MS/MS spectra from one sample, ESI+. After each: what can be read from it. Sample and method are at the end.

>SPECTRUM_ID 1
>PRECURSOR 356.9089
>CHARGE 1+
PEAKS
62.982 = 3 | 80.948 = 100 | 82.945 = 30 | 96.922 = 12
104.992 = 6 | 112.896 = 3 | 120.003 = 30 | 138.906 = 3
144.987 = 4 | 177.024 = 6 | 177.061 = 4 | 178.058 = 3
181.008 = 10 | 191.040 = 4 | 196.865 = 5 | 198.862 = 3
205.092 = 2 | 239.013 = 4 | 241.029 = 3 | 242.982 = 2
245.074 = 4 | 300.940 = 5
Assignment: Reads as inorganic or metal-containing ion. This scan alone may not settle the call. Observed at 0.2 min.

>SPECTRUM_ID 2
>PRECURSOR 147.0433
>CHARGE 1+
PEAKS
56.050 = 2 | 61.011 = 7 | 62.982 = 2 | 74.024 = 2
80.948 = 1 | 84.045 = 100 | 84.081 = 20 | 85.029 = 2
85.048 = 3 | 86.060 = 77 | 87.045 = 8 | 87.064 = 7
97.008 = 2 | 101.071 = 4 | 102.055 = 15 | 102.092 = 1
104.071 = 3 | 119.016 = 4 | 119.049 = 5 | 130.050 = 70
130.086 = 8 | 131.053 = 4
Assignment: Low-mass fragments fit 86.060 C4H8NO+, 84.081 C5H10N+, 84.045 C4H6NO+. Often a marker: 84.081 (lysine or pipecolate immonium), 84.045 (glutamate or glutamine fragment); isomers are possible. No formula scored well. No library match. Observed at 0.4 min.

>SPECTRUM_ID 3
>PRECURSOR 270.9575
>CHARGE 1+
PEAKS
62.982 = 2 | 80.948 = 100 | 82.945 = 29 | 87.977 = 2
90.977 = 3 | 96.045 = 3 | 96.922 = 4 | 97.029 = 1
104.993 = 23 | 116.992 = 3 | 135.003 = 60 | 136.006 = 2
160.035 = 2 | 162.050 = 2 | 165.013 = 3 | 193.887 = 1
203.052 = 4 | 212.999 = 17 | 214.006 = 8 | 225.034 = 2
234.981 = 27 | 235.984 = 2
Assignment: Reads as inorganic or metal-containing ion. This scan alone may not settle the call. Observed at 0.3 min.

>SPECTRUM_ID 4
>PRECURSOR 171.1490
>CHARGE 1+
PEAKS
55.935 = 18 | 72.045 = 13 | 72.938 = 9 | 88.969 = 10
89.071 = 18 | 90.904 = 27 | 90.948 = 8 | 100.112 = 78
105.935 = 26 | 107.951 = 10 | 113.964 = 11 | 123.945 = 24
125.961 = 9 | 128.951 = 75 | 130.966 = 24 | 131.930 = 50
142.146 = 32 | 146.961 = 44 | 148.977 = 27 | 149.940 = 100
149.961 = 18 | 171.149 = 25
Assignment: Tentative composition C9H19N2O+. This scan alone may not settle the call. Some main peaks are unassigned, so the spectrum may be mixed. Observed at 0.4 min.

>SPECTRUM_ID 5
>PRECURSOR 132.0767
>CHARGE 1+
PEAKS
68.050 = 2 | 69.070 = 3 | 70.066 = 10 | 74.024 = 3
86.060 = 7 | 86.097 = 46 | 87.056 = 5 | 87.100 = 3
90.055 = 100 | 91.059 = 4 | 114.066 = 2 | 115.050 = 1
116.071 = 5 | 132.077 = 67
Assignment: [M+H]+ of C4H9N3O2, probably Creatine, CN(CC(=O)O)C(=N)N. Class: Carboxylic acids and derivatives. Observed at 0.3 min.
Chance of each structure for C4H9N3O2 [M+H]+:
89% Creatine, CN(CC(=O)O)C(=N)N
11% none of these
Peak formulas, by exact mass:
132.077: precursor
90.055: C3H8NO2+ loss of CH2N2
87.056: C3H7N2O+ loss of CH3NO

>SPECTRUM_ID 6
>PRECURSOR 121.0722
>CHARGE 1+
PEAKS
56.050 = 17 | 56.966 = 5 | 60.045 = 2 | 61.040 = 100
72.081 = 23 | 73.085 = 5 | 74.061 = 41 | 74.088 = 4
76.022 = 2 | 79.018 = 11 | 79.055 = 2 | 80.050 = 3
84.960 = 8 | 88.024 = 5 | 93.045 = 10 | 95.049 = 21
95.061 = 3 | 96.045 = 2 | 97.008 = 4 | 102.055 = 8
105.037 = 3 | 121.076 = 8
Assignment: Possibly a dimer of the ion at 61.040. No formula scored well. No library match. Observed at 0.3 min.

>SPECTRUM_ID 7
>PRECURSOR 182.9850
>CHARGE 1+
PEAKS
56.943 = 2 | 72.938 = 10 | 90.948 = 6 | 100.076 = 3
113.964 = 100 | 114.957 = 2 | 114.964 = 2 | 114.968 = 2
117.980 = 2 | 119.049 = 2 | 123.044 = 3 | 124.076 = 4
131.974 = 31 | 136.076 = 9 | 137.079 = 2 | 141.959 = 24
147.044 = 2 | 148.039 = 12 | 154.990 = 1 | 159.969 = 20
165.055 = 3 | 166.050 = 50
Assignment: Reads as inorganic or metal-containing ion. Observed at 0.4 min.

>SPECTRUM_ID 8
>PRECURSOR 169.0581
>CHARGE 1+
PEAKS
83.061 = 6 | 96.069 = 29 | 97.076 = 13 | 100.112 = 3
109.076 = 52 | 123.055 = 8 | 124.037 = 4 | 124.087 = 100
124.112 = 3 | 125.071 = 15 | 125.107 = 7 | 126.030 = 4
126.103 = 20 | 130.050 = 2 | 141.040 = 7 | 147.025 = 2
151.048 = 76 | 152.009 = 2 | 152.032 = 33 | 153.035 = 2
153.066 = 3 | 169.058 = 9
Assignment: Ion formula C5H10N2NaO3+; adduct and structure open. Observed at 0.3 min.

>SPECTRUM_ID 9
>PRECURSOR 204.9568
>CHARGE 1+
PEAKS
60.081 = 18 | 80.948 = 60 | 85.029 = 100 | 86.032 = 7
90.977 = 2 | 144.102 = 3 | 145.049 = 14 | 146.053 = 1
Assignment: Reads as inorganic or metal-containing ion. This scan alone may not settle the call. Observed at 0.2 min.

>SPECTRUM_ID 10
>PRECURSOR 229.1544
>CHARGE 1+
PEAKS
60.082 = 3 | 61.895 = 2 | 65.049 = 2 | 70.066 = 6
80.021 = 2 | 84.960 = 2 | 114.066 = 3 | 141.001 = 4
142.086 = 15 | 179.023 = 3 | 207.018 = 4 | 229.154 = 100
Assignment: Likely formula C11H20N2O3 ([M+H]+, ion C11H21N2O3+). This scan alone may not settle the call. Observed at 0.4 min.
Peak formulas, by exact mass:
229.154: precursor
142.086: C7H12NO2+ loss of C4H9NO
70.066: C4H8N+ loss of C7H13NO3
60.082: C3H10N+ loss of C8H11NO3

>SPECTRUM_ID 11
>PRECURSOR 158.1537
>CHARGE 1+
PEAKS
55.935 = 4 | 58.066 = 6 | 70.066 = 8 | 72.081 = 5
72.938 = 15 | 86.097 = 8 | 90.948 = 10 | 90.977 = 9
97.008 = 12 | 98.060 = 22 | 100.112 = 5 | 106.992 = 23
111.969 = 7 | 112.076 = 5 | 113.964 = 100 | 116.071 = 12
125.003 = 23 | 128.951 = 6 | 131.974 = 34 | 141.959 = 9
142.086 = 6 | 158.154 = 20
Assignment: Ion formula C9H20NO+; adduct and structure open. This scan alone may not settle the call. Some main peaks are unassigned, so the spectrum may be mixed. Observed at 0.3 min.

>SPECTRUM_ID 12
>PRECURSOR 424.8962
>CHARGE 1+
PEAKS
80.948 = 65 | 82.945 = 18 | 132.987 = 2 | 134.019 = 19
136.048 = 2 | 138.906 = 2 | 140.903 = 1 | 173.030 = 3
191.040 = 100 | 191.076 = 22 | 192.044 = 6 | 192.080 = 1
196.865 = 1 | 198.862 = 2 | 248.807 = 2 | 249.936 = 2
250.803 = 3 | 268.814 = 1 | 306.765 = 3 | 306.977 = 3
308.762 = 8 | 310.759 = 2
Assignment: Reads as inorganic or metal-containing ion. This scan alone may not settle the call. Observed at 0.2 min.

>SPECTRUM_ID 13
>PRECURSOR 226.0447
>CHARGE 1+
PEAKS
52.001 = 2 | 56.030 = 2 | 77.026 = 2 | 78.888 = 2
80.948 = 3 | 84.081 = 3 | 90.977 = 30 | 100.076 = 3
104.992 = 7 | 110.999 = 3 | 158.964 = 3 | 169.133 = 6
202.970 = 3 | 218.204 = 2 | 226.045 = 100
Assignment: Reads as inorganic or metal-containing ion. This scan alone may not settle the call. Observed at 0.4 min.

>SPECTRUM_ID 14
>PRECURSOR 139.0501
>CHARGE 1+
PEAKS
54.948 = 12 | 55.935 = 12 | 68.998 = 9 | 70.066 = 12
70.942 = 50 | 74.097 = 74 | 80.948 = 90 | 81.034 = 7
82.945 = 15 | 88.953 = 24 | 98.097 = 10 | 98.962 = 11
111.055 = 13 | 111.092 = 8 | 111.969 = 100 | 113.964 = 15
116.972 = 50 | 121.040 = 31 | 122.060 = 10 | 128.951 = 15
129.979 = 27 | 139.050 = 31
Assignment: Likely formula C6H6N2O2 ([M+H]+, ion C6H7N2O2+). Some main peaks are unassigned, so the spectrum may be mixed. Observed at 0.4 min.

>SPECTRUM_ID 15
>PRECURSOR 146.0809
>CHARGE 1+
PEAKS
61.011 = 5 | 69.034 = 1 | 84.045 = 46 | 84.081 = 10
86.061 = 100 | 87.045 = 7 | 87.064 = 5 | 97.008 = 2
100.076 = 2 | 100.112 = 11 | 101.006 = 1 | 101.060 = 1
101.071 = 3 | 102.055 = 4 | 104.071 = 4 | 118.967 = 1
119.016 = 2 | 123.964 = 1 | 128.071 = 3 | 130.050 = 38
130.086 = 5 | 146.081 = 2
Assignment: [M+H]+ of C6H11NO3, probably 4-acetamidobutanoate, CC(=O)NCCCC(=O)O. Class: Carboxylic acids and derivatives. Observed at 0.4 min.
Chance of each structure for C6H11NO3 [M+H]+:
83% 4-acetamidobutanoate, CC(=O)NCCCC(=O)O
17% none of these
Peak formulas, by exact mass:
146.081: precursor
130.050: C5H8NO3+ loss of CH4
104.071: C4H10NO2+ loss of C2H2O
102.055: C4H8NO2+ loss of C2H4O
87.045: C4H7O2+ (*CCCC(=O)O)
86.061: C4H8NO+ (*CCNC(C)=O)
84.081: C5H10N+ loss of CH2O3
84.045: C4H6NO+ loss of C2H6O2

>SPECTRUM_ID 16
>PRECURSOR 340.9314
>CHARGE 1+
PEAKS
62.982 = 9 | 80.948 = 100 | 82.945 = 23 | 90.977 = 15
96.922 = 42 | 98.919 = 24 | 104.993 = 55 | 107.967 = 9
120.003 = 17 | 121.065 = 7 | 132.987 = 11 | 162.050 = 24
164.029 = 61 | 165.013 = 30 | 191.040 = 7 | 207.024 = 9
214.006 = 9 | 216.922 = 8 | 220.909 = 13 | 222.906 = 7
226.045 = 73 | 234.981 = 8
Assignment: Reads as inorganic or metal-containing ion. This scan alone may not settle the call. Observed at 0.2 min.

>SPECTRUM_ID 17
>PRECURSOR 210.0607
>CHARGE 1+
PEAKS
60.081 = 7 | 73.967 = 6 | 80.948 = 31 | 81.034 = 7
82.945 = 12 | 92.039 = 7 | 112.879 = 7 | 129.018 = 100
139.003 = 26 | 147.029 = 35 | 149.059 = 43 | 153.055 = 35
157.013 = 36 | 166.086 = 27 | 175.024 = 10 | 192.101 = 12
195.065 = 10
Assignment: [M+NH4]+ of C6H8O7, probably Citric acid, O=C(O)CC(O)(CC(=O)O)C(=O)O. Class: Carboxylic acids and derivatives. Observed at 0.4 min.
Chance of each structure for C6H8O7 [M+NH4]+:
72% Citric acid, O=C(O)CC(O)(CC(=O)O)C(=O)O
9% 2-(dioxiran-3-ylmethyl)-2-hydroxybutanedioic acid, O=C(O)CC(O)(CC1OO1)C(=O)O
19% none of these
Peak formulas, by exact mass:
175.024: C6H7O6+ loss of H2O + NH3
157.013: C6H5O5+ loss of 2 H2O + NH3
147.029: C5H7O5+ loss of CH5NO2
129.018: C5H5O4+ loss of CH7NO3
81.034: C5H5O+ loss of CH7NO6

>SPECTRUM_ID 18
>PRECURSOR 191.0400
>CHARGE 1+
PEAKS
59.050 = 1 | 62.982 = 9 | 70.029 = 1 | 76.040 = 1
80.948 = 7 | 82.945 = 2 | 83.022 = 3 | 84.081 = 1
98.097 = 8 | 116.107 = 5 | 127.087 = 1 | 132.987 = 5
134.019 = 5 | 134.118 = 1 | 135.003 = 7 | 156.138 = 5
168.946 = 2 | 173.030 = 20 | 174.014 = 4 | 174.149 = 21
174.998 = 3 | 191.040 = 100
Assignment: Precursor loses NH3 to 174.014, H2O to 173.030. No formula scored well. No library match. Observed at 0.3 min.

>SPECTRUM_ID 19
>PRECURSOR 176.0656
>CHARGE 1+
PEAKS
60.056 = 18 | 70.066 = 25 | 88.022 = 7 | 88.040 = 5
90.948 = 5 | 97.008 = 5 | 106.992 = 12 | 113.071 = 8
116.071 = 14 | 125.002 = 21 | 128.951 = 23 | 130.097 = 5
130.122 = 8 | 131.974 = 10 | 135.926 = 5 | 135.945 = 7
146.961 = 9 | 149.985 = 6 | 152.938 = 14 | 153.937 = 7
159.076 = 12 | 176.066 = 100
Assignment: Low-mass fragments fit 113.071 C5H9N2O+, 88.040 C3H6NO2+. No formula scored well. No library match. Observed at 0.4 min.

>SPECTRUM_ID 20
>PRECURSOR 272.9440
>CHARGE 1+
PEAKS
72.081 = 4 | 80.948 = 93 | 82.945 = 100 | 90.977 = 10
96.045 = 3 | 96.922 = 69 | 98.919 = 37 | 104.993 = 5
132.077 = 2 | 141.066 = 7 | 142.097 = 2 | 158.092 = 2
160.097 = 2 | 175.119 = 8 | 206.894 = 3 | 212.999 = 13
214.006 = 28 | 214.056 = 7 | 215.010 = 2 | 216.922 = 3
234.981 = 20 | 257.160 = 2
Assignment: Reads as inorganic or metal-containing ion. This scan alone may not settle the call. Observed at 0.2 min.

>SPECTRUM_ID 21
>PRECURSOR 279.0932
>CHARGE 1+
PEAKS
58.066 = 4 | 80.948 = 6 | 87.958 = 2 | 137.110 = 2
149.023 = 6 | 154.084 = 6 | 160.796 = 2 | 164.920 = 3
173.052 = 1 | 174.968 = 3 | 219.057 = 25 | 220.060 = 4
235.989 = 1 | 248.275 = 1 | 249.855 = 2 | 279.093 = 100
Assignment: Ion formula C18H16OP+; adduct and structure open. This scan alone may not settle the call. Observed at 0.4 min.

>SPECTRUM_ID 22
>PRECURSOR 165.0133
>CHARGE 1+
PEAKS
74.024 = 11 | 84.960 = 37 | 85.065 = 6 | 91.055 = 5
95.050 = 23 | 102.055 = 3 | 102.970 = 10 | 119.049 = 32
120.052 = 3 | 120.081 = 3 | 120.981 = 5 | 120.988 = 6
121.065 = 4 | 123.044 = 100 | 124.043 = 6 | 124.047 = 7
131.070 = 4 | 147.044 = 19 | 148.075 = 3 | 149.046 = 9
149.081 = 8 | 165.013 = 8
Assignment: No formula scored well. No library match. Observed at 0.3 min.

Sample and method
Source: Homo sapiens
Mass spectrometer: Q Exactive
Study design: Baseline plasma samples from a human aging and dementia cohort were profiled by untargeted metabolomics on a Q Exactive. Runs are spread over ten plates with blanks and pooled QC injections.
Material: blood plasma
Title: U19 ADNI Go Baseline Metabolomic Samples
